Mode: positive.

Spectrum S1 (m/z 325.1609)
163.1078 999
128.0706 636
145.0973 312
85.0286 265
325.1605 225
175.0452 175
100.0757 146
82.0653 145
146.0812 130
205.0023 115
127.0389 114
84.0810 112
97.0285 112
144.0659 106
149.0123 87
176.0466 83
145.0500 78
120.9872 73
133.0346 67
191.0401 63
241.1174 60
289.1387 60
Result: Tentatively 5-(beta-galactosyloxy)-lysine, NCC(CCC(N)C(=O)O)OC1OC(CO)C(O)C(O)C1O or a related isomer (C12H24N2O8, [M+H]+). Class: Fatty Acyls. RT 16 s.
Ranked candidates for C12H24N2O8 [M+H]+: 5-(beta-galactosyloxy)-lysine, NCC(CCC(N)C(=O)O)OC1OC(CO)C(O)C(O)C1O, p=69% | Galactosylhydroxylysine, NCCCCC(C(=O)O)N(O)C1OC(CO)C(O)C(O)C1O, p=4% | not listed, p=27%
Annotated peaks: 82.0653 = C5H8N+ | 84.0810 = C5H10N+ | 85.0286 = C4H5O2+ | 97.0285 = C5H5O2+ | 100.0757 = C5H10NO+ | 127.0389 = C6H7O3+ | 128.0706 = C6H10NO2+ | 144.0659 = C6H10NO3+ | 145.0500 = C6H9O4+ | 145.0973 = C6H13N2O2+ | 146.0812 = C6H12NO3+ | 163.1078 = C6H15N2O3+ | 241.1174 = C11H17N2O4+ (loss of CH8O4) | 289.1387 = C12H21N2O6+ (loss of 2 H2O) | 325.1605 = C12H25N2O8+ (precursor)

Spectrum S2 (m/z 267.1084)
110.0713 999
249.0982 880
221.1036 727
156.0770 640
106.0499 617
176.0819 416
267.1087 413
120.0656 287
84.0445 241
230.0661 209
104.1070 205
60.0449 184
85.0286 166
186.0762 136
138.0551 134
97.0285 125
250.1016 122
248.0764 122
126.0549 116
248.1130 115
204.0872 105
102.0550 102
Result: Likely formula C11H14N4O4 ([M+H]+, ion C11H15N4O4+). This scan alone may not settle the call. RT 19 s.
Ranked candidates for C11H14N4O4 [M+H]+: O=C1CCC(C(=O)NC(Cc2cnc[nH]2)C(=O)O)N1, p=7% | O=C1CCC(C(=O)NC(CC2C=NC=N2)C(=O)O)N1, p=5% | not listed, p=88%
Annotated peaks: 60.0449 = C2H6NO+ | 84.0445 = C4H6NO+ | 85.0286 = C4H5O2+ | 97.0285 = C5H5O2+ | 102.0550 = C4H8NO2+ | 106.0499 = C3H8NO3+ | 110.0713 = C5H8N3+ | 120.0656 = C4H10NO3+ | 126.0549 = C6H8NO2+ | 138.0551 = C7H8NO2+ | 156.0770 = C6H10N3O2+ | 176.0819 = C9H10N3O+ (loss of C2H5NO3) | 186.0762 = C8H12NO4+ (loss of C3H3N3) | 221.1036 = C10H13N4O2+ (loss of CH2O2) | 249.0982 = C11H13N4O3+ (loss of H2O) | 267.1087 = C11H15N4O4+ (precursor)

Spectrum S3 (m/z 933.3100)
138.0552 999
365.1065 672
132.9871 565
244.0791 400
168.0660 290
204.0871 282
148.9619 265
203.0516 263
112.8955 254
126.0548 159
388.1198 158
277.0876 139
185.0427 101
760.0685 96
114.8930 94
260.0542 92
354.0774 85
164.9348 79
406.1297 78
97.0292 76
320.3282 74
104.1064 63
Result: Fragments with one fitting formula: 104.1064 C5H14NO+, 97.0292 C5H5O2+. No confident formula. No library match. RT 16 s.

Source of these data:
Organism or sample type: Homo sapiens
Mass spectrometer: Q Exactive
Method: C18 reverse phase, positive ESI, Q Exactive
Material: feces
Time: day 2
Extract: ethanol-water (9:1)
